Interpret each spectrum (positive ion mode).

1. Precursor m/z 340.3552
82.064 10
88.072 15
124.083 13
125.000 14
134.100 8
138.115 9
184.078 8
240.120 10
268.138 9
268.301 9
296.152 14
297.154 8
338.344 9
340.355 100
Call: Tentative composition C22H46NO+. The call may need more than this one scan. Retention 610 s.

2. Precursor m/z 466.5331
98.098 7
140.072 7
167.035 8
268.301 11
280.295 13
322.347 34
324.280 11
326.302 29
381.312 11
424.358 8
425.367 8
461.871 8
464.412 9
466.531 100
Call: Tentative composition C32H68N+. A better scan would help confirm this. Retention 616 s.

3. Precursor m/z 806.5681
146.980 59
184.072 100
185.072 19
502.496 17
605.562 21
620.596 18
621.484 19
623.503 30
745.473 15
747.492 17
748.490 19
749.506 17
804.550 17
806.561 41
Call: Tentatively the lipid PC 38:6 (C46H80NO8P, [M+H]+). (p = 0.57). Retention 619 s.

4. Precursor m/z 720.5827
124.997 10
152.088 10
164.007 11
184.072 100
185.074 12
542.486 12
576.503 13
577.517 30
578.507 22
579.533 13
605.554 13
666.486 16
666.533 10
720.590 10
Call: Tentatively the lipid PC O-32:0 (C40H82NO7P, [M+H]+). A better scan would help confirm this. (p = 0.52). Retention 622 s.

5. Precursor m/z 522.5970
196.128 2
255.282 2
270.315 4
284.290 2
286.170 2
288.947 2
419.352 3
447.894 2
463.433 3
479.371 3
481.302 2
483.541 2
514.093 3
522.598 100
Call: Tentative composition C36H76N+. Retention 623 s.

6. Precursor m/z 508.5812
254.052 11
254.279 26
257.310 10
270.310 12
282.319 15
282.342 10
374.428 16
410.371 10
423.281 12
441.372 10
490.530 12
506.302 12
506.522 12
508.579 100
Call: Tentative composition C35H74N+. A better scan would help confirm this. Some main peaks are unassigned, so the spectrum may be mixed. Retention 630 s.

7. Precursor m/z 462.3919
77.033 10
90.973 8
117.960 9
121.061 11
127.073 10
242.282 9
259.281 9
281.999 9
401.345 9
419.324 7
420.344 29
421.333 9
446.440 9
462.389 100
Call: Composition C27H53NNaO3+; not identified further. This ion alone may not settle the call. Retention 633 s.

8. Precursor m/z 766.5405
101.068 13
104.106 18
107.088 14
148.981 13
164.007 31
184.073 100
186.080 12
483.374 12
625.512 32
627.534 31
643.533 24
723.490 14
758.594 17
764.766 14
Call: Tentative composition C43H77NO8P+. Likely class: Glycerophospholipids. (p = 0.74). Retention 634 s.

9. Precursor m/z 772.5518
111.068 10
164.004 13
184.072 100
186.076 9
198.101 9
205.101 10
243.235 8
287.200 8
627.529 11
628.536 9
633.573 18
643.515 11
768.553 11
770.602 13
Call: Tentatively the lipid PC 34:2;O2 (C42H80NO10P, [M+H-H2O]+). (p = 0.57). Retention 635 s.

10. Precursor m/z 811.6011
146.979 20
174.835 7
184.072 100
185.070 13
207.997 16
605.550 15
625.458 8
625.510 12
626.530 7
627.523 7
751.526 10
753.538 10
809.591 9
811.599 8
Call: Tentatively the lipid PC 38:4 (C46H84NO8P, [M+H]+). The selected precursor is its M+1 isotope peak. (p = 0.64). Retention 635 s.

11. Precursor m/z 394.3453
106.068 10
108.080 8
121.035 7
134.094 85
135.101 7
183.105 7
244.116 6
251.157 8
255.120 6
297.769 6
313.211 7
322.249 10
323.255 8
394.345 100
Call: Composition C28H44N+; not identified further. Retention 637 s.

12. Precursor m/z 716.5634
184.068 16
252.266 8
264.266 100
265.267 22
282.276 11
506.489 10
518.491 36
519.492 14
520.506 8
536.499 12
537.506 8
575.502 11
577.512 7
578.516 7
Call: Fragments: 518.491 C34H64NO2+, 264.266 C18H34N+. Tentatively the lipid HexCer 34:1;O3 (C40H77NO9, [M+H]+). (p = 0.69). Retention 640 s.

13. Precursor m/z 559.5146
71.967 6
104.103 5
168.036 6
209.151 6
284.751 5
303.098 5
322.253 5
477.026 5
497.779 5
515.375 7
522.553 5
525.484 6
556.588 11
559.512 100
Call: Tentative composition C34H68N2NaO2+. This ion alone may not settle the call. Retention 645 s.

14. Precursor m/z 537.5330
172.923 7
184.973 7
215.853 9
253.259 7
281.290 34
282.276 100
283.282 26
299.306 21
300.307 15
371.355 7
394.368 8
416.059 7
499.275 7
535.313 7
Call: Likely formula C34H68N2O2 ([M+H]+, ion C34H69N2O2+). A better scan would help confirm this. (p = 0.70). Retention 647 s.
Chance of each structure for C34H68N2O2 [M+H]+: N-[2-(hexadecanoylamino)ethyl]hexadecanamide, CCCCCCCCCCCCCCCC(=O)NCCNC(=O)CCCCCCCCCCCCCCC (0.24); 2-hexyl-N-[2-(2-hexyldecanoylamino)ethyl]decanamide, CCCCCCCCC(CCCCCC)C(=O)NCCNC(=O)C(CCCCCC)CCCCCCCC (0.03); other (0.73)

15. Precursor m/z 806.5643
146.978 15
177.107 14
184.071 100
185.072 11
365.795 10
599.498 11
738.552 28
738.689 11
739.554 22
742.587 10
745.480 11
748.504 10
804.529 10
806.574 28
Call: Tentative composition C46H81NO8P+. A better scan would help confirm this. Retention 650 s.

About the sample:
Study organism: Homo sapiens
Mass spectrometer: maXis
Preparation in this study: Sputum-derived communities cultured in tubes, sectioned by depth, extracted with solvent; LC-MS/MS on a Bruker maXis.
Material: sputum culture section
Dataset: 3D WinCF Tubes
